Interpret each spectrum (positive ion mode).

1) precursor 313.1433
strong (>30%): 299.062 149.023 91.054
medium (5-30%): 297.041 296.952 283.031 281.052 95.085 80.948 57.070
Low-mass fragments fit 91.054 C7H7+, 57.070 C4H9+. Commonly read as 91.054 (benzyl or tropylium), though other structures fit. The spectrum may be mixed. Observed at 15.0 min. Collision energy 32.

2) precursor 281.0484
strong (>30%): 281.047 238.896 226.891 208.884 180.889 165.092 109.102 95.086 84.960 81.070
Reads as inorganic or metal-containing ion. This scan alone may not settle the call. The spectrum may be mixed. Observed at 15.0 min. Collision energy 32.

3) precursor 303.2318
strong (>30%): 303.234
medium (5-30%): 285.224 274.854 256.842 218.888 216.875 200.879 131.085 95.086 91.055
Low-mass fragments fit 95.086 C7H11+. Observed at 15.0 min. Collision energy 32.

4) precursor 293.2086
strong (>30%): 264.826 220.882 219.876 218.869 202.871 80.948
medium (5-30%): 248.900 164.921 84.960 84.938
Reads as inorganic or metal-containing ion. Observed at 15.0 min. Collision energy 32.

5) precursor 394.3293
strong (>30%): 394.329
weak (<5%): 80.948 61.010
Ion formula C22H45NNaO3+; adduct and structure open. Another ion of the same compound would help confirm this. Observed at 15.0 min. Collision energy 32.

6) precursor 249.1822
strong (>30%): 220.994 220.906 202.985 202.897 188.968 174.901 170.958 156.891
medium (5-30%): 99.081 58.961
Reads as inorganic or metal-containing ion. The spectrum may be mixed. Observed at 15.0 min. Collision energy 32.

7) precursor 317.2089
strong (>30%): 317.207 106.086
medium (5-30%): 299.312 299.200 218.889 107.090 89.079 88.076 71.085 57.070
Low-mass fragments fit 106.086 C4H12NO2+, 88.076 C4H10NO+, 71.085 C5H11+, 57.070 C4H9+. The spectrum may be mixed. Observed at 15.0 min. Collision energy 32.

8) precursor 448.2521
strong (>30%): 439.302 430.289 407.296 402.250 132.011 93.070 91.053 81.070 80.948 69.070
Low-mass fragments fit 93.070 C7H9+, 81.070 C6H9+, 69.070 C5H9+. The spectrum may be mixed. Observed at 15.0 min. Collision energy 32.

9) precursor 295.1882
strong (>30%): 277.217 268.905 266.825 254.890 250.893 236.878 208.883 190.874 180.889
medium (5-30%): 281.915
Reads as inorganic or metal-containing ion. The spectrum may be mixed. Observed at 15.0 min. Collision energy 32.

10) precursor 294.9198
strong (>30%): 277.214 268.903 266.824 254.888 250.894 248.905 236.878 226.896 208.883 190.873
Reads as inorganic or metal-containing ion. The spectrum may be mixed. Observed at 15.0 min. Collision energy 32.

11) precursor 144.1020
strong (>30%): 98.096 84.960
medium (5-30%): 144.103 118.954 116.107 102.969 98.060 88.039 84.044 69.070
Ion formula C7H14NO2+; adduct and structure open. Observed at 15.0 min. Collision energy 32.

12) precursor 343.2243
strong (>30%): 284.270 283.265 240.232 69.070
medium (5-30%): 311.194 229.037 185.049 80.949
Ion formula probably C20H32NaO3+. This scan alone may not settle the call. Observed at 15.0 min. Collision energy 32.

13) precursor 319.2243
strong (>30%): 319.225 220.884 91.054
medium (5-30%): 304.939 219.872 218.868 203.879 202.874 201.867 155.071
Ion formula probably C18H32NaO3+. Another ion of the same compound would help confirm this. The spectrum may be mixed. Observed at 15.0 min. Collision energy 32.

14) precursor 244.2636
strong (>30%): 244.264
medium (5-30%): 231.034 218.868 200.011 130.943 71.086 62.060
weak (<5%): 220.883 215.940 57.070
C15H34NO+; most likely C15H33NO as [M+H]+. No structure assigned. Observed at 15.0 min. Collision energy 32.

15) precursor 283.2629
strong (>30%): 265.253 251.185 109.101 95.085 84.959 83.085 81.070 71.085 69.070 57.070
Precursor loses H2O to 265.253. Tentative formulas, best first: C18H35O2+ (66% of fragment height). Top candidate: [M+H]+ of C18H34O2. Under C18H35O2+: assigned ions: 265.253 C18H33O+, 109.101 C8H13+, 95.085 C7H11+, 83.085 C6H11+, 81.070 C6H9+, 71.085 C5H11+, 69.070 C5H9+, 57.070 C4H9+. The spectrum may be mixed. Observed at 15.0 min. Collision energy 32.

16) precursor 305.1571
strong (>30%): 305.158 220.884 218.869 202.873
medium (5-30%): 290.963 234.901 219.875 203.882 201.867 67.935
Ion formula probably C18H25O2S+. This scan alone may not settle the call. Some main peaks are unassigned, so the spectrum may be mixed. The spectrum may be mixed. Observed at 15.0 min. Collision energy 32.

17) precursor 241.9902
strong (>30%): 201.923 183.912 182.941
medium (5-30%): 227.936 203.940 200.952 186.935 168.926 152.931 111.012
Reads as inorganic or metal-containing ion. Observed at 15.0 min. Collision energy 32.

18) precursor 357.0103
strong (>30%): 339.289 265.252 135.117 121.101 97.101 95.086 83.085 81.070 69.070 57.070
Reads as inorganic or metal-containing ion. This scan alone may not settle the call. The spectrum may be mixed. Observed at 15.0 min. Collision energy 32.

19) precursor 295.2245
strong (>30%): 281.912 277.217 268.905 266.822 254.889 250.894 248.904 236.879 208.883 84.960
Not annotated. The spectrum may be mixed. Observed at 15.0 min. Collision energy 32.

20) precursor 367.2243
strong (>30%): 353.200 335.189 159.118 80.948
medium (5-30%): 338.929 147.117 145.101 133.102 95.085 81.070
Low-mass fragments fit 159.118 C12H15+, 147.117 C11H15+, 145.101 C11H13+, 133.102 C10H13+, 95.085 C7H11+, 81.070 C6H9+. Observed at 15.0 min. Collision energy 32.

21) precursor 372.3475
strong (>30%): 283.263 [C18H35O2+]
medium (5-30%): 313.302 312.297
weak (<5%): 356.071 305.944 286.013 252.085 91.057 80.948 73.047
Tentatively 2-hexadecanoyloxyethyl-(2-hydroxyethyl)-dimethylazanium, CCCCCCCCCCCCCCCC(=O)OCC[N+](C)(C)CCO or a related isomer (C22H46NO3, [M]+). This scan alone may not settle the call. Observed at 15.0 min. Collision energy 32.
Structure candidates for C22H46NO3 [M]+, most likely first: 2-hexadecanoyloxyethyl-(2-hydroxyethyl)-dimethylazanium, CCCCCCCCCCCCCCCC(=O)OCC[N+](C)(C)CCO 68%; other 32%

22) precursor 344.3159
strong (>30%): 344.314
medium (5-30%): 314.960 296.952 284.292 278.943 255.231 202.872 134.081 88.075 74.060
Ion formula C20H42NO3+; adduct and structure open. The spectrum may be mixed. Observed at 15.1 min. Collision energy 32.

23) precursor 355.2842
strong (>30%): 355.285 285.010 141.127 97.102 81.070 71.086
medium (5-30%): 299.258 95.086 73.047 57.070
Low-mass fragments fit 97.102 C7H13+, 81.070 C6H9+, 71.086 C5H11+, 57.070 C4H9+. Observed at 15.1 min. Collision energy 32.

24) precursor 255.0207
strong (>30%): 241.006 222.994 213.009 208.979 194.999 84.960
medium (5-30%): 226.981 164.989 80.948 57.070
Likely calcium adduct ion: CaC6H15O6S+. The spectrum may be mixed. Observed at 15.1 min. Collision energy 32.

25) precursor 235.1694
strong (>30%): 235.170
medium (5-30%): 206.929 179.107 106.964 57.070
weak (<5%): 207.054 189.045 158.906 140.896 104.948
Ion formula C15H23O2+; adduct and structure open. The spectrum may be mixed. Observed at 15.1 min. Collision energy 32.

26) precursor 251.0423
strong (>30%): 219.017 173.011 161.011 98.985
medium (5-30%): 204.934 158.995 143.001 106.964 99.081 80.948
Reads as metal adduct ion. The spectrum may be mixed. Observed at 15.1 min. Collision energy 32.

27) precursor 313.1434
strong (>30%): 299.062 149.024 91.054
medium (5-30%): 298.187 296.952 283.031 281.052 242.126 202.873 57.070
Low-mass fragments fit 91.054 C7H7+, 57.070 C4H9+. Commonly read as 91.054 (benzyl or tropylium), though other structures fit. The spectrum may be mixed. Observed at 15.1 min. Collision energy 32.

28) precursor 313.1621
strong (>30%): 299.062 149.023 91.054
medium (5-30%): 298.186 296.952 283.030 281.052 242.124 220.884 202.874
Low-mass fragments fit 91.054 C7H7+. Commonly read as 91.054 (benzyl or tropylium), though other structures fit. The spectrum may be mixed. Observed at 15.1 min. Collision energy 32.

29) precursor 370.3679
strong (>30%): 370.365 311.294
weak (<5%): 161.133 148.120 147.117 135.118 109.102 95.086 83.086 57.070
Precursor loses C3H9N to 311.294. Tentative formulas, best first: C23H48NO2+ (61% of fragment height). Top candidate: [M+H]+ of C23H47NO2. Under C23H48NO2+: fragments: 311.294 C20H39O2+, 95.086 C7H11+. Observed at 15.1 min. Collision energy 32.

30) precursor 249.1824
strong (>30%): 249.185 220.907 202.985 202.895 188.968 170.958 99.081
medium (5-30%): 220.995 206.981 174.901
Reads as inorganic or metal-containing ion. The spectrum may be mixed. Observed at 15.1 min. Collision energy 32.

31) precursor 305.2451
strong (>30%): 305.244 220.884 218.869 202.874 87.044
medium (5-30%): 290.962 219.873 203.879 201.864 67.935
Ion formula C18H34NaO2+; adduct and structure open. Another ion of the same compound would help confirm this. Some main peaks are unassigned, so the spectrum may be mixed. The spectrum may be mixed. Observed at 15.1 min. Collision energy 32.

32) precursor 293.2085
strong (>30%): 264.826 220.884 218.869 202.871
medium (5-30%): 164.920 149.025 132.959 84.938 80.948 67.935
Reads as inorganic or metal-containing ion. The spectrum may be mixed. Observed at 15.1 min. Collision energy 32.

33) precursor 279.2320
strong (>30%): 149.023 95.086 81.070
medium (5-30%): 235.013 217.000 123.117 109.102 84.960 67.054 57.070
Low-mass fragments fit 123.117 C9H15+, 109.102 C8H13+, 95.086 C7H11+, 81.070 C6H9+, 67.054 C5H7+, 57.070 C4H9+. Observed at 15.1 min. Collision energy 32.

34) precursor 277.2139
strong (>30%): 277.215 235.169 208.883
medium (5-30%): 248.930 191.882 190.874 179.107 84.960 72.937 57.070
Ion formula probably C18H29O2+. The spectrum may be mixed. Observed at 15.1 min. Collision energy 32.

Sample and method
Organism or sample type: Homo sapiens
MS platform: Thermo Q Exactive HF-X Orbitrap
Preparation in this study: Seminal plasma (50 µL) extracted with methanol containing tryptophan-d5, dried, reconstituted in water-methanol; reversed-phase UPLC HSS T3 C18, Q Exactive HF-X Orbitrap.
Sample metadata: birth outcome: Live birth; clinical group: low semen quality; material: seminal plasma; seminal quality: LSQ
Dataset: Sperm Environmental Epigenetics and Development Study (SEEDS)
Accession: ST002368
